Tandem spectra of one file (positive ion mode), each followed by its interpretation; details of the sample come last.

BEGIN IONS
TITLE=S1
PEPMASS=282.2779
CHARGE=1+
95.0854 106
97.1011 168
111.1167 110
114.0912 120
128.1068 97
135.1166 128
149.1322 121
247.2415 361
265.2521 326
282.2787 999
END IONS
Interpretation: Tentatively the lipid FA 18:1 amide (C18H35NO, [M+H]+). Estimated probability 0.50. Eluted at 43.6 min.
Peaks:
282.2787 C18H36NO+ precursor
265.2521 C18H33O+
247.2415 C18H31+
149.1322 C11H17+
135.1166 C10H15+
128.1068 C7H14NO+
114.0912 C6H12NO+
111.1167 C8H15+
97.1011 C7H13+
95.0854 C7H11+

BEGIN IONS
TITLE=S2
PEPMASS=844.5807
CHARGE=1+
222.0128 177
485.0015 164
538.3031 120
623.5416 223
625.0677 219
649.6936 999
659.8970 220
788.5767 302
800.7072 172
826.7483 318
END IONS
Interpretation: Ion formula probably C49H83NO8P+. Much of the strong signal is not assigned to this ion. Eluted at 43.7 min.

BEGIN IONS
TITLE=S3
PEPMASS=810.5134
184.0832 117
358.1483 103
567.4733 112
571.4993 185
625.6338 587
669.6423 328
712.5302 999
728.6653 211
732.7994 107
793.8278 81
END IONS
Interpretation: Ion formula probably C44H75NO10P+. The selected precursor is its M+2 isotope peak. Eluted at 44.4 min.

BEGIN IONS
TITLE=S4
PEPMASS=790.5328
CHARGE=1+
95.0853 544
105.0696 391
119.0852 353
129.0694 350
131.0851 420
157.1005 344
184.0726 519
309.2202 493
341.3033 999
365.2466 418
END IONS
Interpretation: Ion formula probably C45H77NO8P+. Estimated probability 0.86. Eluted at 43.4 min.
Peaks:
365.2466 C25H33O2+
341.3033 C21H41O3+
309.2202 C22H29O+
184.0726 C5H15NO4P+
157.1005 C12H13+
131.0851 C10H11+
129.0694 C10H9+
119.0852 C9H11+
105.0696 C8H9+
95.0853 C7H11+

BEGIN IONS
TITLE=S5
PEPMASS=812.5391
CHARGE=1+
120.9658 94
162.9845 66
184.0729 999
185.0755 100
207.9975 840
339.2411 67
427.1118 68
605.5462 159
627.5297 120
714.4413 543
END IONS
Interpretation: Ion formula probably C44H79NO10P+. A better scan would help confirm this. Estimated probability 0.70. Eluted at 44.3 min.
Peaks:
605.5462 C39H73O4+
184.0729 C5H15NO4P+

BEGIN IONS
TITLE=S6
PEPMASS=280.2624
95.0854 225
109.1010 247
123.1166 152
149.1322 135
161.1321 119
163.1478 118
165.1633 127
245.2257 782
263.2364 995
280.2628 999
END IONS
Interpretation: Tentatively the lipid FA 18:2 amide (C18H33NO, [M+H]+). Estimated probability 0.70. Eluted at 44.2 min.
Peaks:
280.2628 C18H34NO+ precursor
263.2364 C18H31O+
245.2257 C18H29+
165.1633 C12H21+
163.1478 C12H19+
149.1322 C11H17+
123.1166 C9H15+
109.1010 C8H13+
95.0854 C7H11+

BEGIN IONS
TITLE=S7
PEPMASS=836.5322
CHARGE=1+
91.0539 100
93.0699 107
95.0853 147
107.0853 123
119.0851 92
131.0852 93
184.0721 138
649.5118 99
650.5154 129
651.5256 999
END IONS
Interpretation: By mass alone: 131.0852 C10H11+, 119.0851 C9H11+, 107.0853 C8H11+, 95.0853 C7H11+, 93.0699 C7H9+, 91.0539 C7H7+. Eluted at 44.4 min.

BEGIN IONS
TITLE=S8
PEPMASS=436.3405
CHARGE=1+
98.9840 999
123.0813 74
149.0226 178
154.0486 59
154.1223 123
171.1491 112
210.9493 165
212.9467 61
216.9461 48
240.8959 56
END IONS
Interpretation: Ion formula probably C26H46NO4+. A better scan would help confirm this. Much of the strong signal is not assigned to this ion. Eluted at 44.0 min.

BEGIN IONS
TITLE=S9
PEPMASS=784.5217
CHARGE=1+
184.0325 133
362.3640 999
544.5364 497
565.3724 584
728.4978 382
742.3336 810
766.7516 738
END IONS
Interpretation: Ion formula probably C48H70N3O6+. This ion alone may not settle the call. Eluted at 43.8 min.

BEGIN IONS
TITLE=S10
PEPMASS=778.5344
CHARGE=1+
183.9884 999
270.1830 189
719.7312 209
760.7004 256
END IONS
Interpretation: Ion formula probably C44H77NO8P+. Eluted at 44.3 min.

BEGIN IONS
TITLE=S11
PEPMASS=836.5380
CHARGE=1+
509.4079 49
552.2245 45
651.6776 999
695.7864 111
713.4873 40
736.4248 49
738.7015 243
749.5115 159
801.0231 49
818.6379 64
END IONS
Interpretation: Ion formula probably C46H79NO10P+. A better scan would help confirm this. Much of the strong signal is not assigned to this ion. Eluted at 43.4 min.

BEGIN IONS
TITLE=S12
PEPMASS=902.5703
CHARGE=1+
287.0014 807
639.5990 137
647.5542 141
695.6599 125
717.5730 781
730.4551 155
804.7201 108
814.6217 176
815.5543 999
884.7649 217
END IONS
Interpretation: Ion formula probably C47H85NO13P+. This ion alone may not settle the call. Estimated probability 0.76. Eluted at 44.4 min.
Peaks:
815.5543 C47H77NO10+•

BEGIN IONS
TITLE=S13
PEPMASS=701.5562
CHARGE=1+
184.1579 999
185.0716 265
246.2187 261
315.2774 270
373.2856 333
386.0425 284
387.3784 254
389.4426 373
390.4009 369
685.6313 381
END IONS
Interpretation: Ion formula probably C39H78N2O6P+. A better scan would help confirm this. Eluted at 44.5 min.

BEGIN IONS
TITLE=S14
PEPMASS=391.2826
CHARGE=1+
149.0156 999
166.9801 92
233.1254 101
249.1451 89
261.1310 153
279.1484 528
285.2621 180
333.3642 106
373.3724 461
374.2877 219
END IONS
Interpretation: Ion formula probably C24H39O4+. A better scan would help confirm this. Much of the strong signal is not assigned to this ion. Eluted at 44.4 min.

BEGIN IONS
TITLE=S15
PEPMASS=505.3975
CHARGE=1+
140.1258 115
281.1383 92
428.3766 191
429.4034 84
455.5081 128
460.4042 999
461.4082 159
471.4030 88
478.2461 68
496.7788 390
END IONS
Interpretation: Ion formula probably C30H53N2O4+. A better scan would help confirm this. Eluted at 44.5 min.

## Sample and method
Organism: Mus musculus
Mass spectrometer: LTQ Orbitrap Velos
Method: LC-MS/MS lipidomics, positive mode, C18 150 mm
Treatment: mock (PBS)
Strain: C57BL/6J
Extract: MPLEx chloroform/methanol, lipid phase
Time: 2 days
Material: brain cortex
Data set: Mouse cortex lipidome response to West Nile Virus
